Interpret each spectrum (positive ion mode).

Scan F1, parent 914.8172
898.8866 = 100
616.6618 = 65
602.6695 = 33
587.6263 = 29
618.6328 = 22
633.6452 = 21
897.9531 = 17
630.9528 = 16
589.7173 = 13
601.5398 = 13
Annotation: Tentative composition C58H108NO6+. RT 70.4 min.

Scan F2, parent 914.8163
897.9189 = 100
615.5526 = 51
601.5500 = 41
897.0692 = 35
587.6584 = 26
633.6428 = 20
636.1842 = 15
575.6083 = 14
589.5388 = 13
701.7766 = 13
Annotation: Tentative composition C58H108NO6+. RT 70.4 min.

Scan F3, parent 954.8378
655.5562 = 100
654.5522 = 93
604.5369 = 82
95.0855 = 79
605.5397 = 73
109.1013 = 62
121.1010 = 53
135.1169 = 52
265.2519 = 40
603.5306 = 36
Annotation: The ion is C61H110NO6+. What was isolated is the M+2 isotope of that ion. RT 70.4 min.

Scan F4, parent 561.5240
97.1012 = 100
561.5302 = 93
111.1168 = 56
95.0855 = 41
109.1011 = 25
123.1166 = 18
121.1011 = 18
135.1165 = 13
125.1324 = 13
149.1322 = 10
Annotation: Candidate ion formulas, none certain: C37H69O3+ 0.87. Under C37H69O3+: assigned ions: 149.1322 C11H17+, 135.1165 C10H15+, 125.1324 C9H17+, 123.1166 C9H15+, 121.1011 C9H13+, 111.1168 C8H15+, 109.1011 C8H13+, 97.1012 C7H13+, 95.0855 C7H11+. RT 70.5 min.

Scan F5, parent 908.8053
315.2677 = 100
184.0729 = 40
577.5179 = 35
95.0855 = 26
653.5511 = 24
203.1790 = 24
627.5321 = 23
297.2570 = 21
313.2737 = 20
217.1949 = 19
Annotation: Low-mass fragments fit 95.0855 C7H11+. RT 70.5 min.

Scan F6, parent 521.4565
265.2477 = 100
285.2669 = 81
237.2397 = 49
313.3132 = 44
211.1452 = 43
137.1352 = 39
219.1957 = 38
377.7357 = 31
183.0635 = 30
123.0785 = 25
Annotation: The ion is C33H61O4+. This scan alone may not settle the call. RT 70.5 min.

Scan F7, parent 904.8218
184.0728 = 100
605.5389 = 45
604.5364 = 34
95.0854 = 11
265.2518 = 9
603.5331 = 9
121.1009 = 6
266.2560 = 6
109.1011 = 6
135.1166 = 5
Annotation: Low-mass fragments fit 135.1166 C10H15+, 121.1009 C9H13+, 109.1011 C8H13+, 95.0854 C7H11+. RT 70.6 min.

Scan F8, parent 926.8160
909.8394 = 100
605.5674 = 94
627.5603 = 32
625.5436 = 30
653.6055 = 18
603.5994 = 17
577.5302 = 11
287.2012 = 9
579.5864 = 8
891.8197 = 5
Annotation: Tentative composition C59H108NO6+. RT 70.6 min.
Peak assignments: 287.2012: C19H27O2+; 579.5864: C42H75+; 605.5674: C43H73O+; 625.5436: C41H71NO3+•; 627.5603: C41H73NO3+•; 653.6055: C41H81O5+

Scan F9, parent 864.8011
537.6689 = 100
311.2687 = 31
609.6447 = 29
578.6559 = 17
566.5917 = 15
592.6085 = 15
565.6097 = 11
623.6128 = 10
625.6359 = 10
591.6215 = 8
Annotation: Tentative composition C54H106NO6+. Some main peaks are unassigned, so the spectrum may be mixed. RT 70.9 min.

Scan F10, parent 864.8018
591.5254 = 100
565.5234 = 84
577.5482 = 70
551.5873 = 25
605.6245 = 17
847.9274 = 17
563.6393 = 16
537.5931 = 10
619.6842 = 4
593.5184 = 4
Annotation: Tentative composition C54H106NO6+. This scan alone may not settle the call. RT 71.0 min.

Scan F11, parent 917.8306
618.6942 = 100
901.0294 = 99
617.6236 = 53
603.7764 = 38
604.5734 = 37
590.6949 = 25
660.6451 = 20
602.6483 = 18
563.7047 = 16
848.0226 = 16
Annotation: Tentative composition C57H109N2O6+. Another ion of the same compound would help confirm this. RT 71.0 min.

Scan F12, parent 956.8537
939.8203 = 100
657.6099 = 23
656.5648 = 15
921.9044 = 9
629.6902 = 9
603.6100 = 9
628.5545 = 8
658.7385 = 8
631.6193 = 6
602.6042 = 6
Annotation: Tentative composition C61H112NO6+. What was isolated is the M+2 isotope of that ion. RT 71.0 min.

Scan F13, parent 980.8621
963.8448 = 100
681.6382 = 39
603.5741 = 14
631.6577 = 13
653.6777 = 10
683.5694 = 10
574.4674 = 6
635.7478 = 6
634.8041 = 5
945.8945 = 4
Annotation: Tentative composition C63H114NO6+. RT 71.1 min.

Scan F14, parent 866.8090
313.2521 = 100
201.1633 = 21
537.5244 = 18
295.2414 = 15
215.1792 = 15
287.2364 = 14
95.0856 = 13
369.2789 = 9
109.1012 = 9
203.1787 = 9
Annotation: Low-mass fragments fit 109.1012 C8H13+, 95.0856 C7H11+. RT 71.1 min.

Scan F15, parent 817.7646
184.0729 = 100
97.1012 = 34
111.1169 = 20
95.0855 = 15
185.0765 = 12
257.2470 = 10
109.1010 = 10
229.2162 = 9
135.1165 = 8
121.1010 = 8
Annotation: Low-mass fragments fit 135.1165 C10H15+, 121.1010 C9H13+, 111.1169 C8H15+, 109.1010 C8H13+, 97.1012 C7H13+, 95.0855 C7H11+. RT 71.2 min.

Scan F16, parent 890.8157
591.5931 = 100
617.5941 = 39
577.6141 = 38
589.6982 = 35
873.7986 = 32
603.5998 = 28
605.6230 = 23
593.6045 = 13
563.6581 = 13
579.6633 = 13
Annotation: Tentative composition C56H108NO6+. RT 71.3 min.

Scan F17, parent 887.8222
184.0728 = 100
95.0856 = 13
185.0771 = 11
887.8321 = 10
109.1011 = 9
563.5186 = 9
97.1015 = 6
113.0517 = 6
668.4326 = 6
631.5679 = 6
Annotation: Low-mass fragments fit 109.1011 C8H13+, 97.1015 C7H13+, 95.0856 C7H11+. RT 71.3 min.

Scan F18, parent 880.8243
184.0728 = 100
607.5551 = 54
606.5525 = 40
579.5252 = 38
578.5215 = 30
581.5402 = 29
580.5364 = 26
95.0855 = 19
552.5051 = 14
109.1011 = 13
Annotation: Low-mass fragments fit 109.1011 C8H13+, 95.0855 C7H11+. RT 71.3 min.

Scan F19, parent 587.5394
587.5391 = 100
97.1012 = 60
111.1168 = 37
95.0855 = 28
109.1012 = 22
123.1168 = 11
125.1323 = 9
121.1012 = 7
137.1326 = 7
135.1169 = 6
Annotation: Tentative composition C39H71O3+. RT 71.3 min.
Peak assignments: 95.0855: C7H11+; 97.1012: C7H13+; 109.1012: C8H13+; 111.1168: C8H15+; 121.1012: C9H13+; 123.1168: C9H15+; 125.1323: C9H17+; 135.1169: C10H15+; 137.1326: C10H17+; 587.5391: precursor

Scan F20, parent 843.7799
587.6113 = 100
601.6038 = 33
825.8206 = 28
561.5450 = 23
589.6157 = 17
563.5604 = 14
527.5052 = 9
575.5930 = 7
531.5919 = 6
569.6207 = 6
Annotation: Tentative composition C55H103O5+. RT 71.3 min.

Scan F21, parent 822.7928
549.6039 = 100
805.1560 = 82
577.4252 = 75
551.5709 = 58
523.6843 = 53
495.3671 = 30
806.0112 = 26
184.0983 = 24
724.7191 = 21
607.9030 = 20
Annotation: Tentative composition C52H104NO5+. This scan alone may not settle the call. RT 71.5 min.

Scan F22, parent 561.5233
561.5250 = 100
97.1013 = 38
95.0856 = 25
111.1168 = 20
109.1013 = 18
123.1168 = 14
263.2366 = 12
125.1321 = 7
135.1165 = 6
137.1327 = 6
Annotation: Candidate ion formulas, none certain: C37H69O3+ 0.72. Under C37H69O3+: fragment formulas: 263.2366 C18H31O+, 137.1327 C10H17+, 135.1165 C10H15+, 125.1321 C9H17+, 123.1168 C9H15+, 111.1168 C8H15+, 109.1013 C8H13+, 97.1013 C7H13+, 95.0856 C7H11+. RT 71.6 min.

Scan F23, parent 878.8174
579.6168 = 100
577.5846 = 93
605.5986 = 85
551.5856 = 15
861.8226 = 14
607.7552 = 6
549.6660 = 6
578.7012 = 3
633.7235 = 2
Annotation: Tentative composition C55H108NO6+. This scan alone may not settle the call. RT 71.6 min.

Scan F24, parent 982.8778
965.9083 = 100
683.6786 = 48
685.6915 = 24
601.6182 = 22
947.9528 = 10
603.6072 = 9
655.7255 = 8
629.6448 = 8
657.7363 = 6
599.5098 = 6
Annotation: Tentative composition C63H116NO6+. Some main peaks are unassigned, so the spectrum may be mixed. RT 71.6 min.

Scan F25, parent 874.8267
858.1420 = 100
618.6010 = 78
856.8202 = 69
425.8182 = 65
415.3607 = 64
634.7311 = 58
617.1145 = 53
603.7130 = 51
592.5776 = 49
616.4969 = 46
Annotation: Tentative composition C56H108NO5+. This scan alone may not settle the call. RT 71.6 min.

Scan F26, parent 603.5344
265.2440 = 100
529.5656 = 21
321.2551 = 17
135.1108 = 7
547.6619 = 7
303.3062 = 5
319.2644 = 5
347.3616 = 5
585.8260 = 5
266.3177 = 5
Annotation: The ion is C39H71O4+. This scan alone may not settle the call. RT 71.6 min.

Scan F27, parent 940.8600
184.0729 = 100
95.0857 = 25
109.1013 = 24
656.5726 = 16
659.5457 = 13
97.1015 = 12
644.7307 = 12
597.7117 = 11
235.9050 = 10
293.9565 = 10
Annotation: Low-mass fragments fit 109.1013 C8H13+, 97.1015 C7H13+, 95.0857 C7H11+. RT 71.7 min.

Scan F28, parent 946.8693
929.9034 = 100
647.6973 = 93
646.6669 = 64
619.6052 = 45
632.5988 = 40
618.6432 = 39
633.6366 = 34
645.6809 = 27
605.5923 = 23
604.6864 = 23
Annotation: The ion is C60H114NO6+. What was isolated is the M+2 isotope of that ion. RT 71.8 min.

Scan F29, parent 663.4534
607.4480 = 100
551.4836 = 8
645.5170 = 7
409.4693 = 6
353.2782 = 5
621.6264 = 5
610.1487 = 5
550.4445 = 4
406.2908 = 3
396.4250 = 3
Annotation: The ion is C42H64O4P+. This scan alone may not settle the call. RT 71.8 min.

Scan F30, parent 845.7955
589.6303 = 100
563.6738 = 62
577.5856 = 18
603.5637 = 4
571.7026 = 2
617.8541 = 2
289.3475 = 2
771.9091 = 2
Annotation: Tentative composition C55H105O5+. RT 71.8 min.
Peak assignments: 589.6303: C41H81O+

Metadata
Sample origin: Homo sapiens
Mass spectrometer: LTQ Orbitrap Velos
Extract: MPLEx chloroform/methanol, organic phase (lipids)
Strain: Calu-3
Method: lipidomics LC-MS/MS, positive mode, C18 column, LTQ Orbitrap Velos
Time: 12 h
Treatment: mock infection
Material: cultured lung cells, lipid extract
Title: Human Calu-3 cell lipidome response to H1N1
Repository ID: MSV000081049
